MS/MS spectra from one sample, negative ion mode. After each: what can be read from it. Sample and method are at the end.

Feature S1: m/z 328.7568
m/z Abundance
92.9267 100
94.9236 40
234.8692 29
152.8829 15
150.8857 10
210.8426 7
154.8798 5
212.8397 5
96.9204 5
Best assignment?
Likely inorganic or metal-containing ion. (p = 0.80). RT 82 s. Energy setting: 30.

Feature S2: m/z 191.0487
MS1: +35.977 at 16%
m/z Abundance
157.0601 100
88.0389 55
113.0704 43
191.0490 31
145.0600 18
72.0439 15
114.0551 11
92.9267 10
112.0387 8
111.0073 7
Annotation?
Neutral losses: H2S to 157.0601. Tentative formulas, best first: C6H11N2O3S-, score 0.87. The first would be C6H12N2O3S as [M-H]-. Assuming C6H11N2O3S-: peaks explained: 157.0601 C6H9N2O3-, 145.0600 C5H9N2O3-, 114.0551 C5H8NO2-, 113.0704 C5H9N2O-, 112.0387 C5H6NO2-, 111.0073 C5H3O3-, 88.0389 C3H6NO2-, 72.0439 C3H6NO-. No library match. RT 84 s. Energy setting: 30.

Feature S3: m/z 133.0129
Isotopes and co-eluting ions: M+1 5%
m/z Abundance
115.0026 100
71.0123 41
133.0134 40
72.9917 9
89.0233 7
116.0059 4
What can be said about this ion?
[M-H]- of C4H6O5; best candidate, uncertain: Malic acid, O=C(O)CC(O)C(=O)O. (p = 0.52). RT 85 s. Energy setting: 30.
Structure candidates for C4H6O5 [M-H]-, most likely first: Malic acid, O=C(O)CC(O)C(=O)O (52%); 2,3-dihydroxy-4-oxobutanoic acid, O=CC(O)C(O)C(=O)O (9%); 2,4,4-trihydroxybut-3-enoic acid, O=C(O)C(O)C=C(O)O (8%); 3,4,4-trihydroxybut-2-enoic acid, O=C(O)C=C(O)C(O)O (4%); not listed (27%)
Peaks: 71.0123 C3H3O2- loss of CH2O3; 72.9917 C2HO3- loss of C2H4O2; 89.0233 C3H5O3- loss of CO2; 115.0026 C4H3O4- loss of H2O; 133.0134 precursor

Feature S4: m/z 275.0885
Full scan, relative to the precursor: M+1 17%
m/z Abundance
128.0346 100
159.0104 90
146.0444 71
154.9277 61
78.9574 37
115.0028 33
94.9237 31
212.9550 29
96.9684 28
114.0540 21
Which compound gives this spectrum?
The ion is C10H15N2O7-. This scan alone may not settle the call. RT 85 s. Energy setting: 30.

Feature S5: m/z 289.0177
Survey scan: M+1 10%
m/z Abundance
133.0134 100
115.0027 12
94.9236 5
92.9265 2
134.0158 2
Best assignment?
Tentative composition C10H9O10-. (p = 0.56). RT 86 s. Energy setting: 30.
Structure candidates for C10H10O10 [M-H]-, most likely first: O=CCC1(O)CC(=O)OC(C(=O)O)CC(=O)OOC1=O (10%); 1,4,7,10,13-pentaoxacyclopentadecane-2,5,8,11,14-pentone, O=C1COC(=O)COC(=O)COC(=O)COC(=O)CO1 (4%); not listed (86%)
Peaks: 115.0027 C4H3O4-; 133.0134 C4H5O5-

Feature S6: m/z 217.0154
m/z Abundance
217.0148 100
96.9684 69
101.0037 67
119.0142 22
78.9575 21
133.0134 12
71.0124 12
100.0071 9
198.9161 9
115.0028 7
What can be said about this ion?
Formula: undetermined. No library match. RT 86 s. Energy setting: 30.

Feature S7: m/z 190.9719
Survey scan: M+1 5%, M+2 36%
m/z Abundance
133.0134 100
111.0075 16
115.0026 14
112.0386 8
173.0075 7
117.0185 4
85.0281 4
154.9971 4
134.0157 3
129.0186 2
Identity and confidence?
Formula: undetermined. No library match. RT 87 s. Energy setting: 30.

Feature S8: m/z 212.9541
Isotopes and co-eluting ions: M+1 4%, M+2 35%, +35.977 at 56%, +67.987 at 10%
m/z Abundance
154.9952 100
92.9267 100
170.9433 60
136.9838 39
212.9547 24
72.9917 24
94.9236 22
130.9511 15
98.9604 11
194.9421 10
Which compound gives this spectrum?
Likely inorganic or metal-containing ion. (p = 0.80). RT 87 s. Energy setting: 30.

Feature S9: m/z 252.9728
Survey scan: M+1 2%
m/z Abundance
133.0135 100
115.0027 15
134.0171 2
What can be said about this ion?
Likely formula C4H9O9P ([M+Na-2H]-, ion C4H7NaO9P-). This ion alone may not settle the call. (p = 0.79). RT 87 s. Energy setting: 30.
Peaks: 115.0027 C4H3O4-; 133.0135 C4H5O5-

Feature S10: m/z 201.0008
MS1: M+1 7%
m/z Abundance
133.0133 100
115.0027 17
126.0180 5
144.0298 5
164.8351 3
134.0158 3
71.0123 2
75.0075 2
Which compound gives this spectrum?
Likely formula C4H6O5 ([M-H+HCOONa]-, ion C5H6NaO7-). This ion alone may not settle the call. (p = 0.75). RT 88 s. Energy setting: 30.
Peaks: 115.0027 C4H3O4- loss of CH3NaO3; 133.0133 C4H5O5- loss of CHNaO2

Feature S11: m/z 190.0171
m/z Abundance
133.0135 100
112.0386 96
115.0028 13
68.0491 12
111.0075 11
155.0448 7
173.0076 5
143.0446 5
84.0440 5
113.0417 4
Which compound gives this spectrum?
Formula: undetermined. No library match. RT 89 s. Energy setting: 30.

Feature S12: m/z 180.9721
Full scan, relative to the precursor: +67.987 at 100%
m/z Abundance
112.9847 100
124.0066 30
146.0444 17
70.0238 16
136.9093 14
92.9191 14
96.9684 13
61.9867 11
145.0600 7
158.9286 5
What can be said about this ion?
Likely inorganic or metal-containing ion. (p = 0.80). RT 89 s. Energy setting: 30.

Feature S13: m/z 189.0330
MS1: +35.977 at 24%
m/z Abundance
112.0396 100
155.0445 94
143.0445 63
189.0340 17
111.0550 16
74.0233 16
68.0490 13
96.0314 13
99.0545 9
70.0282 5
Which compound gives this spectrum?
Likely formula C6H10N2O3S ([M-H]-, ion C6H9N2O3S-). This scan alone may not settle the call. (p = 0.87). RT 90 s. Energy setting: 30.
Structure candidates for C6H10N2O3S [M-H]-, most likely first: 2-[[(4R)-1,3-thiazolidine-4-carbonyl]amino]acetic acid, O=C(O)CNC(=O)C1CSCN1 (in silico) (18%); not listed (82%)
Peaks: 68.0490 C4H6N-; 74.0233 C2H4NO2-; 96.0314 C4H4N2O-•; 111.0550 C5H7N2O- loss of CH2O2S; 112.0396 C5H6NO2- loss of CH3NOS; 143.0445 C5H7N2O3- loss of CH2S; 155.0445 C6H7N2O3- loss of H2S; 189.0340 precursor

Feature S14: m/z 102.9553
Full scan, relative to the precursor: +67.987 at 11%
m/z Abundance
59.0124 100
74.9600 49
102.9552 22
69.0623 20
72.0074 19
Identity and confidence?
Likely inorganic or metal-containing ion. This scan alone may not settle the call. (p = 0.78). RT 90 s. Energy setting: 30.

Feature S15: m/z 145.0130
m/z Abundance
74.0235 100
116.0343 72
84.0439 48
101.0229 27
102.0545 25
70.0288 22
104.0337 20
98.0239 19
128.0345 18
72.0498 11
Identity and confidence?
Neutral losses: CO2 to 101.0229. Formula: undetermined. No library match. RT 91 s. Energy setting: 30.

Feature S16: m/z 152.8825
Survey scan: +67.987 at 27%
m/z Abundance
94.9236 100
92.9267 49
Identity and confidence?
Likely inorganic or metal-containing ion. (p = 0.80). RT 91 s. Energy setting: 30.

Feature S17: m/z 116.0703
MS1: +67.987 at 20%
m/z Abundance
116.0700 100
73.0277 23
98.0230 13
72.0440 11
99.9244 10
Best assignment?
Likely formula C5H11NO2 ([M-H]-, ion C5H10NO2-). RT 91 s. Energy setting: 30.

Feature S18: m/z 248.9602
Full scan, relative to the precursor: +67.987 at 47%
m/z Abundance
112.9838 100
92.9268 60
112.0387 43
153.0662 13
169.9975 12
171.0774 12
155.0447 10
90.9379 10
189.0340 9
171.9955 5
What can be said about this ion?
The ion is C4F6NaO4-. This ion alone may not settle the call. Much of the strong signal is not assigned to this ion. RT 91 s. Energy setting: 30.

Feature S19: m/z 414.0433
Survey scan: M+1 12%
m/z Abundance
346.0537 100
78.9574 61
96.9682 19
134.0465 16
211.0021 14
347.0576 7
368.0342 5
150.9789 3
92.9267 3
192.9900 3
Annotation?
Likely adenosine 5'-monophosphate, Nc1ncnc2c1ncn2C1OC(COP(=O)(O)O)C(O)C1O (C10H14N5O7P, [M-H+HCOONa]-). This ion alone may not settle the call. (p = 0.80). RT 93 s. Energy setting: 30.
Peaks: 78.9574 O3P- metaphosphate; 96.9682 H2O4P- dihydrogen phosphate; 134.0465 C5H4N5- deprotonated adenine; 346.0537 C10H13N5O7P- loss of CHNaO2; 368.0342 C10H12N5NaO7P- loss of CH2O2

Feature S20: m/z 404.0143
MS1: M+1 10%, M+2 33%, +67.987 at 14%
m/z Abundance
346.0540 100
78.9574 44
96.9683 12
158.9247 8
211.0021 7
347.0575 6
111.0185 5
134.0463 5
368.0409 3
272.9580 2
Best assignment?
Tentative composition C10H13ClN5NaO7P-. This ion alone may not settle the call. (p = 0.82). RT 93 s. Energy setting: 30.
Peaks: 78.9574 O3P-; 111.0185 C4H3N2O2-; 134.0463 C5H4N5-; 158.9247 CHClO5P-; 346.0540 C10H13N5O7P- loss of ClNa

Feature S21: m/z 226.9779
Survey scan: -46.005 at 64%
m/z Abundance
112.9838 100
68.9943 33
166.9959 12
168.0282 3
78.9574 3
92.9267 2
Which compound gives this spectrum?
Tentative composition C4HF6O4-. (p = 0.64). RT 94 s. Energy setting: 30.
Peaks: 68.9943 CF3-; 112.9838 C2F3O2-

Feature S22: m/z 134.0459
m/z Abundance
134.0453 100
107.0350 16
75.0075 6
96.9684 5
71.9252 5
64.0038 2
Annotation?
Likely formula C4H9NO4 ([M-H]-, ion C4H8NO4-). (p = 0.71). RT 95 s. Energy setting: 30.
Structure candidates for C4H9NO4 [M-H]-, most likely first: 3-amino-2,3-dihydroxybutanoic acid, CC(N)(O)C(O)C(=O)O (12%); 2-(2-hydroxyethylamino)oxyacetic acid, O=C(O)CONCCO (5%); 4-amino-2,3-dihydroxybutanoic acid, NCC(O)C(O)C(=O)O (3%); 2-[2-(hydroxyamino)ethoxy]acetic acid, O=C(O)COCCNO (3%); not listed (77%)
Peaks: 75.0075 C2H3O3- loss of C2H5NO; 107.0350 C3H7O4- loss of HCN; 134.0453 precursor

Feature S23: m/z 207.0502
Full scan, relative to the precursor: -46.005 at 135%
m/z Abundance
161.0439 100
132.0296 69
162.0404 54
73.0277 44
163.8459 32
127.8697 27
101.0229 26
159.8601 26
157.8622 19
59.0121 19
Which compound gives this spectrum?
The ion is C7H11O7-. This scan alone may not settle the call. Much of the strong signal is not assigned to this ion. RT 96 s. Energy setting: 30.

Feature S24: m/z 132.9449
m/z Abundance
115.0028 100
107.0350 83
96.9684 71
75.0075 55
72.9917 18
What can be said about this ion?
Neutral losses: HCl to 96.9684. Formula: undetermined. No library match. RT 96 s. Energy setting: 30.

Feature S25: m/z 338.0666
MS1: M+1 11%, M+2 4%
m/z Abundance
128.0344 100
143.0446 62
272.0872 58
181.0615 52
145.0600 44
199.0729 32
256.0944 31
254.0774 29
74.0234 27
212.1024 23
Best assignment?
Likely NC(CCC(=O)NC(CS(=O)O)C(=O)NCC(=O)O)C(=O)O or a close isomer (C10H17N3O8S, [M-H]-). (p = 0.70). RT 97 s. Energy setting: 30.
Structure candidates for C10H17N3O8S [M-H]-, most likely first: NC(CCC(=O)NC(CS(=O)O)C(=O)NCC(=O)O)C(=O)O (70%); not listed (30%)
Peaks: 74.0234 C2H4NO2-; 128.0344 C5H6NO3-; 143.0446 C5H7N2O3-; 145.0600 C5H9N2O3-; 212.1024 C9H14N3O3-; 254.0774 C10H12N3O5- loss of H4O3S; 272.0872 C10H14N3O6- loss of H2O2S

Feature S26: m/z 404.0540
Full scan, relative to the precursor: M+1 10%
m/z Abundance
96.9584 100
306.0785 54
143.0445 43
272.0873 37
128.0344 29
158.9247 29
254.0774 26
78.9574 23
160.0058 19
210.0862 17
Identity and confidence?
Tentative formulas, best first: C15H13F3N3O5S-, score 0.09. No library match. RT 97 s. Energy setting: 30.

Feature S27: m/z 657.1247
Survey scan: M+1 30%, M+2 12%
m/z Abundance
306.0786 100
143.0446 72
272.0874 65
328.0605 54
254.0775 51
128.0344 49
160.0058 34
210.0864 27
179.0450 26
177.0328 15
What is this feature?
Possibly a dimer of the ion at 328.0605. Formula: undetermined. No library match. RT 98 s. Energy setting: 30.

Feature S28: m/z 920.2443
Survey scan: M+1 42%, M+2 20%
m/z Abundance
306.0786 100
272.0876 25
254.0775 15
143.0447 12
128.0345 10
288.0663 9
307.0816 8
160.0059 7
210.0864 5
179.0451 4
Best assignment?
Formula: undetermined. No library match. RT 98 s. Energy setting: 30.

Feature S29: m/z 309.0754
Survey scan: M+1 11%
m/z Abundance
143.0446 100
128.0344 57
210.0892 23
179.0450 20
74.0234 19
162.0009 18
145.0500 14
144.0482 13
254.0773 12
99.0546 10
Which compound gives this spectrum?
Formula: undetermined. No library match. RT 99 s. Energy setting: 30.

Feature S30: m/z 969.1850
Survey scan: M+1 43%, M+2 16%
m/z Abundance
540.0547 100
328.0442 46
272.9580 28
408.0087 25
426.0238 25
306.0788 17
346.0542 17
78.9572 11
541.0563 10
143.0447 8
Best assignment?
Formula: undetermined. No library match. RT 99 s. Energy setting: 30.

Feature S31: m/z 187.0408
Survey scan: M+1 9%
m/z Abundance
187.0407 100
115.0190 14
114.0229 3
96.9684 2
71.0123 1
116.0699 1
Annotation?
Formula: undetermined. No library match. RT 99 s. Energy setting: 30.

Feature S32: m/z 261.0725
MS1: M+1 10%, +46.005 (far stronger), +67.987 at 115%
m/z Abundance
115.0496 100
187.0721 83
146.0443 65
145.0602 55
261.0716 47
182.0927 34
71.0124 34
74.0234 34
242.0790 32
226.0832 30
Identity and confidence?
Likely formula C9H14N2O7 ([M-H]-, ion C9H13N2O7-). (p = 0.89). RT 100 s. Energy setting: 30.
Peaks: 71.0124 C3H3O2-; 74.0234 C2H4NO2-; 115.0496 C4H7N2O2-; 145.0602 C5H9N2O3-; 146.0443 C5H8NO4-; 261.0716 precursor

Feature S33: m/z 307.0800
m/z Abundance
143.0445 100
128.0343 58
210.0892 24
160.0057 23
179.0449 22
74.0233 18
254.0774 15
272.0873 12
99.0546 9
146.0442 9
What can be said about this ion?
Likely formula C9H14N2O7 ([M+HCOO]-, ion C10H15N2O9-). This ion alone may not settle the call. (p = 0.75). RT 100 s. Energy setting: 30.
Peaks: 74.0233 C2H4NO2-; 99.0546 C4H7N2O-; 128.0343 C5H6NO3-; 143.0445 C5H7N2O3-; 146.0442 C5H8NO4-; 179.0449 C8H7N2O3-

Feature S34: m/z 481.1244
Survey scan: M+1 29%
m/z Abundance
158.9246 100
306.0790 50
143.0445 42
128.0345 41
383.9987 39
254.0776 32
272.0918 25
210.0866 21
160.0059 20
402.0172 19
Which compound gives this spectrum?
Formula: undetermined. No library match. RT 100 s. Energy setting: 30.

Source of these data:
Organism or sample type: Homo sapiens
Mass spectrometer: Agilent 6545 QTOF
Genotype: KDM2B knockdown (shKDM2B)
Extract: 80% methanol
Strain: MDA-MB-231
Material: breast cancer cells
Sample: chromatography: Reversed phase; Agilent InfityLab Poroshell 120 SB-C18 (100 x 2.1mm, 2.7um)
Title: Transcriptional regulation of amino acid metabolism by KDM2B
